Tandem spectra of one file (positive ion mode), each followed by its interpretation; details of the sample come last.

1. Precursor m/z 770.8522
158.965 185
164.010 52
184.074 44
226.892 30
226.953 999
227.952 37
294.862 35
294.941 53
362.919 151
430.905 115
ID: Reads as salt cluster ion (C11H7O18F6Na10+). This scan alone may not settle the call. Retention 12.3 min.

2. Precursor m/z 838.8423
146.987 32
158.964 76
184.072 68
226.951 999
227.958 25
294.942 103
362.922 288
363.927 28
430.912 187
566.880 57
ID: Reads as salt cluster ion (C12H8O20F6Na11+). Retention 12.3 min.

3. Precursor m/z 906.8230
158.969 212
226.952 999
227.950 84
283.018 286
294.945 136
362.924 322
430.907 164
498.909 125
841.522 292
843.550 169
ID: Reads as salt cluster ion (C13H13O26Na14+). This scan alone may not settle the call. Retention 12.2 min.

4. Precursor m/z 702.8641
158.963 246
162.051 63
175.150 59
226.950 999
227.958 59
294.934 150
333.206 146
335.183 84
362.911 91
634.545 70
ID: Reads as salt cluster ion (C10O10F15Na6+). Retention 11.5 min.

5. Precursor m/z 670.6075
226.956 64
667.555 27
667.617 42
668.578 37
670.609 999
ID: The ion is C42H81NNaO3+. Another ion of the same compound would help confirm this. Retention 11.5 min.

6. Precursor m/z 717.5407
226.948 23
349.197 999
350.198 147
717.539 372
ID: Ion C45H74NaO5+, likely [M+Na]+ of C45H74O5; structure open. Class: Steroids and steroid derivatives. This scan alone may not settle the call. Retention 12.0 min.
Candidates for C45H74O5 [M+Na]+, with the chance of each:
  CCCCCC(O)C=CC1C(O)CC(O)C1CC=CCC(=O)OC1CCC2(C)C(=CCC3C2CCC2(C)C(C(C)CCCC(C)C)CCC32)C1 0.33
  something else 0.67

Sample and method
Source given for the study: animalia
MS platform: maXis
Preparation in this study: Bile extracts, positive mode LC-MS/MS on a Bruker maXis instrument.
Method: positive mode LC-MS/MS, maXis
Material: bile
Title: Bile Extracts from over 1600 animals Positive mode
Tags: Bile Acids, Animals, Bile Salts
